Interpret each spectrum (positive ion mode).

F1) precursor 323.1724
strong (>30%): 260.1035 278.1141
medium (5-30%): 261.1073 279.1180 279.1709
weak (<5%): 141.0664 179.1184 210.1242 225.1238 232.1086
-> Losses from the precursor: C2H7N to 278.1141. Formula candidates: C15H23N4O4+ 0.64. Top candidate: [M+H]+ of C15H22N4O4. If C15H23N4O4+: fragments: 278.1141 C13H16N3O4+, 260.1035 C13H14N3O3+. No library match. It comes off at 1.7 min.

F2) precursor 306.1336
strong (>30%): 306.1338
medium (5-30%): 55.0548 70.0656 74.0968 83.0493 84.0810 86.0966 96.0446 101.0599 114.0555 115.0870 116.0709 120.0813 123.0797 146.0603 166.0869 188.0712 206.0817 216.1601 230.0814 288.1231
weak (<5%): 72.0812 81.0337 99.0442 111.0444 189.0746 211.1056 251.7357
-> The ion is C16H20NO5+. A better scan would help confirm this. It comes off at 1.8 min.
Assigned peaks: 306.1338 precursor; 288.1231 C16H18NO4+ loss of H2O; 230.0814 C13H12NO3+ loss of C3H8O2; 206.0817 C11H12NO3+; 188.0712 C11H10NO2+; 166.0869 C9H12NO2+; 146.0603 C9H8NO+; 120.0813 C8H10N+; 116.0709 C5H10NO2+; 114.0555 C5H8NO2+; 111.0444 C6H7O2+; 101.0599 C5H9O2+; 99.0442 C5H7O2+; 96.0446 C5H6NO+; 86.0966 C5H12N+; 84.0810 C5H10N+; 83.0493 C5H7O+; 81.0337 C5H5O+; 74.0968 C4H12N+; 72.0812 C4H10N+; 70.0656 C4H8N+; 55.0548 C4H7+

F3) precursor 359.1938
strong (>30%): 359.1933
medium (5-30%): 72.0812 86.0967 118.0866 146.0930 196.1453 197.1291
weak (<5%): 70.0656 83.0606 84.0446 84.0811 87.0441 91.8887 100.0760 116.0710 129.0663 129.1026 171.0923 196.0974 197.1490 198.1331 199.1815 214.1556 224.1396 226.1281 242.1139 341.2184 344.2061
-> Ion formula probably C15H27N4O6+. A better scan would help confirm this. It comes off at 1.8 min.
Assigned peaks: 359.1933 precursor; 242.1139 C10H16N3O4+; 224.1396 C11H18N3O2+; 214.1556 C10H20N3O2+; 199.1815 C11H23N2O+; 197.1291 C10H17N2O2+; 196.1453 C10H18N3O+; 196.0974 C10H14NO3+; 171.0923 C11H11N2+; 146.0930 C5H12N3O2+; 129.1026 C6H13N2O+; 129.0663 C5H9N2O2+; 118.0866 C5H12NO2+; 116.0710 C5H10NO2+; 100.0760 C5H10NO+; 87.0441 C4H7O2+; 86.0967 C5H12N+; 84.0811 C5H10N+; 84.0446 C4H6NO+; 83.0606 C4H7N2+; 72.0812 C4H10N+; 70.0656 C4H8N+

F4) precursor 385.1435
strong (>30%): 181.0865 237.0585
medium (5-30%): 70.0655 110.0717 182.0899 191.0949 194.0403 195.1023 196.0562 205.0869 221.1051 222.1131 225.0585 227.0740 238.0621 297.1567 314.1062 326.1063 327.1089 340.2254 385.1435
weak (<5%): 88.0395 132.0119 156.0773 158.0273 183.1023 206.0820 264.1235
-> Likely formula C17H24N2O6S ([M+H]+, ion C17H25N2O6S+). It comes off at 1.8 min.
Assigned peaks: 385.1435 precursor; 326.1063 C15H20NO5S+ loss of C2H5NO; 314.1062 C14H20NO5S+ loss of C3H5NO; 264.1235 C14H18NO4+; 237.0585 C12H13O3S+; 227.0740 C11H15O3S+; 225.0585 C11H13O3S+; 222.1131 C12H16NO3+; 206.0820 C11H12NO3+; 205.0869 C12H13O3+; 196.0562 C10H12O2S+•; 195.1023 C11H15O3+; 194.0403 C10H10O2S+•; 181.0865 C10H13O3+; 132.0119 C4H6NO2S+; 70.0655 C4H8N+

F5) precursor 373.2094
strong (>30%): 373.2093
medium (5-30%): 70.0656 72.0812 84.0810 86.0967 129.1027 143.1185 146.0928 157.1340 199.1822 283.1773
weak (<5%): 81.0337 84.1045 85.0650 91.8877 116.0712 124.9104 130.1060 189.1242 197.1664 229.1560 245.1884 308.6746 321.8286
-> Ion formula probably C16H29N4O6+. This ion alone may not settle the call. It comes off at 1.8 min.
Assigned peaks: 373.2093 precursor; 283.1773 C13H23N4O3+ loss of C3H6O3; 229.1560 C11H21N2O3+; 197.1664 C11H21N2O+; 189.1242 C8H17N2O3+; 157.1340 C8H17N2O+; 146.0928 C5H12N3O2+; 143.1185 C7H15N2O+; 129.1027 C6H13N2O+; 116.0712 C5H10NO2+; 86.0967 C5H12N+; 85.0650 C5H9O+; 84.0810 C5H10N+; 81.0337 C5H5O+; 72.0812 C4H10N+; 70.0656 C4H8N+

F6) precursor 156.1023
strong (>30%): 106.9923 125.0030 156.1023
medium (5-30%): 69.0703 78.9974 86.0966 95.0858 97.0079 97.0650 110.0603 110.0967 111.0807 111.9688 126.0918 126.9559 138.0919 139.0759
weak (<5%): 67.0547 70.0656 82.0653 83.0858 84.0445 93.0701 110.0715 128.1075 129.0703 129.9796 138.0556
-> Likely formula C8H13NO2 ([M+H]+, ion C8H14NO2+). Some main peaks are unassigned, so the spectrum may be mixed. It comes off at 1.7 min.

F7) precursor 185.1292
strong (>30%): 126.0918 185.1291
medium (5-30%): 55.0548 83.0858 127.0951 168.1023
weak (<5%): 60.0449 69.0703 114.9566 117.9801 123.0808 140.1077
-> Likely formula C9H16N2O2 ([M+H]+, ion C9H17N2O2+). It comes off at 1.8 min.
Assigned peaks: 185.1291 precursor; 168.1023 C9H14NO2+ loss of NH3; 126.0918 C7H12NO+ loss of C2H5NO; 83.0858 C6H11+; 55.0548 C4H7+

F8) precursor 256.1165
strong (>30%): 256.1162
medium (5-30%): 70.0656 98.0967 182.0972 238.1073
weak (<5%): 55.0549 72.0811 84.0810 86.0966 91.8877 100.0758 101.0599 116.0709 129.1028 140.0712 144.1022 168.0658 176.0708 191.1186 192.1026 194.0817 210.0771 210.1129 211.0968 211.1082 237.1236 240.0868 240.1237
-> Ion formula probably C10H19NNaO5+. This ion alone may not settle the call. It comes off at 1.8 min.
Assigned peaks: 256.1162 precursor; 168.0658 C8H10NO3+ loss of C2H9NaO2; 144.1022 C7H14NO2+; 140.0712 C7H10NO2+; 116.0709 C5H10NO2+; 101.0599 C5H9O2+; 100.0758 C5H10NO+; 98.0967 C6H12N+; 86.0966 C5H12N+; 84.0810 C5H10N+; 72.0811 C4H10N+; 70.0656 C4H8N+; 55.0549 C4H7+

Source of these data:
Organism or sample type: Homo sapiens
Acquired on: Q Exactive
Preparation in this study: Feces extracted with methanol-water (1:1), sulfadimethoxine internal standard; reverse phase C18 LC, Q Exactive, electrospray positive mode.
Sample: method: Q Exactive, C18 reverse phase, positive mode; extract: methanol-water (1:1); treatment: vegan diet; material: feces; material form: lyophilized
Data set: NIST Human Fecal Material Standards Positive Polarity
